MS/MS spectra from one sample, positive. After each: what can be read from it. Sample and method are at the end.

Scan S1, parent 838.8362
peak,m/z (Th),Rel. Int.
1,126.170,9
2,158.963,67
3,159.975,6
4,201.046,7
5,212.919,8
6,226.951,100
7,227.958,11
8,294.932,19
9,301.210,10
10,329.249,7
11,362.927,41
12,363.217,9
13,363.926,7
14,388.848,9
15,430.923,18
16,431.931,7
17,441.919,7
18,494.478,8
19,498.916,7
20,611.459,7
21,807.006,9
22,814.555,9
Reads as salt cluster ion (C12H8O20F6Na11+). A better scan would help confirm this. Estimated probability 0.81. It comes off at 792 s.

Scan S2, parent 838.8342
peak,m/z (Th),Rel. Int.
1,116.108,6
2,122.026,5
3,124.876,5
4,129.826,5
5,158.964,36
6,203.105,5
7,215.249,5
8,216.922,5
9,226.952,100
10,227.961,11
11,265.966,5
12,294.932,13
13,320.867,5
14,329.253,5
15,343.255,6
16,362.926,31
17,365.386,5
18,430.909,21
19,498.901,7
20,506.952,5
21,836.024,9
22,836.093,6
Reads as salt cluster ion (C12H8O20F6Na11+). A better scan would help confirm this. Estimated probability 0.86. It comes off at 800 s.

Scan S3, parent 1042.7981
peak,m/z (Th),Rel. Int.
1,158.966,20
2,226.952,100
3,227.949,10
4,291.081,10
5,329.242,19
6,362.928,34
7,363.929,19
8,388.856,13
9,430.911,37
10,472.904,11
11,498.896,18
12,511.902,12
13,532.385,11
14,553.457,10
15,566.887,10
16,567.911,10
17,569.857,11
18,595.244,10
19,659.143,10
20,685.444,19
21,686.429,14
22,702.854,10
Reads as salt cluster ion (C12H19O31P2Na14+). A better scan would help confirm this. Estimated probability 0.90. It comes off at 795 s.

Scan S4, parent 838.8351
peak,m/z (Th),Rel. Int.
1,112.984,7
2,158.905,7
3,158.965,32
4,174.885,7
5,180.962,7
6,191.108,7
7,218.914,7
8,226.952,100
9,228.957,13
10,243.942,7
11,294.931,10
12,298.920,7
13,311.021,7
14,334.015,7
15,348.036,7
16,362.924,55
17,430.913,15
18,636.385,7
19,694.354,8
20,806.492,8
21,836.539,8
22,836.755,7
Reads as salt cluster ion (C12H8O20F6Na11+). A better scan would help confirm this. Estimated probability 0.85. It comes off at 797 s.

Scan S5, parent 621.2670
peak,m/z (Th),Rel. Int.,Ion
1,417.165,13,
2,417.205,12,C27H29O4+
3,419.226,16,
4,420.231,11,
5,445.202,19,C28H29O5+
6,447.215,26,
7,448.225,14,C28H32O5+•
8,461.188,15,
9,473.200,15,
10,474.203,17,C27H31NaO6+•
11,475.214,35,
12,519.212,13,
13,533.252,27,
14,534.257,15,C30H39NaO7+•
15,561.248,58,C33H37O8+ (loss of H5NaO2)
16,562.252,33,C31H39NaO8+•
17,584.373,12,
18,584.881,19,
19,585.379,13,
20,589.239,14,C32H38NaO9+ (loss of CH4O)
21,593.269,37,
22,621.268,100,precursor
Best ion formula, uncertain: C33H42NaO10+. Estimated probability 0.61. It comes off at 786 s.
Structure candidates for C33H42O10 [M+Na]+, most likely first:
COC(=O)CC1C(C)(C)C(OC(=O)C(C)C)C2(OC(C)=O)C=C3C4CC(=O)OC(c5ccoc5)C4(C)CCC3C1(C)C2=O 0.10
Swietmanin A, COC(=O)CC1C(C)(C)C(OC(=O)C(C)C)C2C=C3C4CC(=O)OC(c5ccoc5)C4(C)CC(OC(C)=O)C3C1(C)C2=O 0.08
none of these 0.82

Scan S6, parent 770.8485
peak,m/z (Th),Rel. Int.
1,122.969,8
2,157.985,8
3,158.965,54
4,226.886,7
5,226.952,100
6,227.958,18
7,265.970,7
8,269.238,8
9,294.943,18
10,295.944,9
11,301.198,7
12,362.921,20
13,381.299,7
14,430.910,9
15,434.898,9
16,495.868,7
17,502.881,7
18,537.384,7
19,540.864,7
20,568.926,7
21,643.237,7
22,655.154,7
Reads as salt cluster ion (C11H7O18F6Na10+). A better scan would help confirm this. Estimated probability 0.74. It comes off at 793 s.

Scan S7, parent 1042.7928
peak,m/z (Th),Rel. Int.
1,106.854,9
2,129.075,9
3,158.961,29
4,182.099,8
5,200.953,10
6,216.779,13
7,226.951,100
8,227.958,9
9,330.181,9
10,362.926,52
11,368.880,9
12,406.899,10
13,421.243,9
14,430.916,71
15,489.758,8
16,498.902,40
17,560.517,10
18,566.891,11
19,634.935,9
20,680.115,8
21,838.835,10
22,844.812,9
Reads as salt cluster ion (C12H19O31P2Na14+). A better scan would help confirm this. Estimated probability 0.90. It comes off at 805 s.

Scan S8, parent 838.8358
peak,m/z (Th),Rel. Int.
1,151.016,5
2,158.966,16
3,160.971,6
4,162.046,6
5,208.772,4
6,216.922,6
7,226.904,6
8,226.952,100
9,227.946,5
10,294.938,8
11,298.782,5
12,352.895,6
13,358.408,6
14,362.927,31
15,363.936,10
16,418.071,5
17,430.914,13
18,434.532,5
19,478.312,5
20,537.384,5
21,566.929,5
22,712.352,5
Reads as salt cluster ion (C12H8O20F6Na11+). A better scan would help confirm this. Estimated probability 0.84. It comes off at 795 s.

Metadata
Organism or sample type: Psychotria gracilenta
Mass spectrometer: impact
Preparation in this study: Plant extracts analysed at 10x, 20x or 100x dilution by LC-MS/MS on a Bruker impact QTOF.
Material: plant extract
Dose: 20x dilution
Data set: Psychotria Plant Extracts
